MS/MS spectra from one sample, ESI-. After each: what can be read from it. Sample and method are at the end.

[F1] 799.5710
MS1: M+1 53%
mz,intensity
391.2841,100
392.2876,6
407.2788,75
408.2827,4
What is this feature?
Ion formula probably C48H79O9-. Estimated probability 0.58. Eluted at 5.5 min. Collision energy 30.
Annotated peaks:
- 407.2788: C24H39O5-
- 391.2841: C24H39O4-

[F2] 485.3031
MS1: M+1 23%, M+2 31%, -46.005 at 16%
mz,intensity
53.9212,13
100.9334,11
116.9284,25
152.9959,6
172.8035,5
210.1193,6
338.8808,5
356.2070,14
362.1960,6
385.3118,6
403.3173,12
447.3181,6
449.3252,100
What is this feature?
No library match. Tentative formulas, best first: C27H46ClO5- (score 0.32, explains 27%). Eluted at 5.6 min. Collision energy 30.

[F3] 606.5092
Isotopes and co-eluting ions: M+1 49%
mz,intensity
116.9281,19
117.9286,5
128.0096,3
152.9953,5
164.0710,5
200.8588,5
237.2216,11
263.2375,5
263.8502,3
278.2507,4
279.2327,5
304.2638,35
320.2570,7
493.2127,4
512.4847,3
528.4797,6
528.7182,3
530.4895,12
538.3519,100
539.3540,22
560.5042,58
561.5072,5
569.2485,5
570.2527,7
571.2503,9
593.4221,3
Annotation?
Ion formula probably C37H68NO5-. Much of the strong signal is not assigned to this ion. Eluted at 5.6 min. Collision energy 30.

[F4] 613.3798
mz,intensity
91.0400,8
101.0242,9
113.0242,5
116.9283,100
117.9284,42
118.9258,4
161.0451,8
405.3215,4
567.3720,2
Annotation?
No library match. No formula scored well. The spectrum may be mixed. Eluted at 5.7 min. Collision energy 30.

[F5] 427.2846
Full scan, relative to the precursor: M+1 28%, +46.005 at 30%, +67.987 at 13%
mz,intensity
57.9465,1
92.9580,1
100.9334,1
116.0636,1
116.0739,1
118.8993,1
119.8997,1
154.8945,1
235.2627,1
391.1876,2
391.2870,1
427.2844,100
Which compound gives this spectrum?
Ion formula probably C27H39O4-. Eluted at 5.7 min. Collision energy 30.

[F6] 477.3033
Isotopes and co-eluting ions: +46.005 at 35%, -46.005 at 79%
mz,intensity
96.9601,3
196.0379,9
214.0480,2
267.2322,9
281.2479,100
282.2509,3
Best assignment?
Ion formula probably C28H43O6-. The selected precursor is its M+2 isotope peak. Estimated probability 0.55. Eluted at 5.8 min. Collision energy 30.

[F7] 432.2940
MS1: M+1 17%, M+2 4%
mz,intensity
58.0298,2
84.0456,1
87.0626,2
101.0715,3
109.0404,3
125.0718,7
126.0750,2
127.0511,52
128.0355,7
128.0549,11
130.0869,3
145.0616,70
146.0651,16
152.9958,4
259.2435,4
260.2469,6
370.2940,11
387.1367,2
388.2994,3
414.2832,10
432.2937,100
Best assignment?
Tentatively the lipid FA 20:4 amide of glutamine (C25H40N2O4, [M-H]-). The selected precursor is its M+1 isotope peak. Estimated probability 0.66. Eluted at 5.8 min. Collision energy 30.

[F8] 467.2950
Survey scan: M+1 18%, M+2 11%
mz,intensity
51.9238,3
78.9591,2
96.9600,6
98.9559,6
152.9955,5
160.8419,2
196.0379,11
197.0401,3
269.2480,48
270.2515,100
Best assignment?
The ion is C22H45NO7P-. The selected precursor is its M+1 isotope peak. Eluted at 5.8 min. Collision energy 30.

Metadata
Sample origin: Mus musculus
Instrument: Thermo Orbitrap Exploris 120
This injection: treatment: saline control (gavage); time: 8 weeks; dose: 0 mg/kg; strain: C57BL/6J; material: ileal contents; extract: 80% methanol-water
Data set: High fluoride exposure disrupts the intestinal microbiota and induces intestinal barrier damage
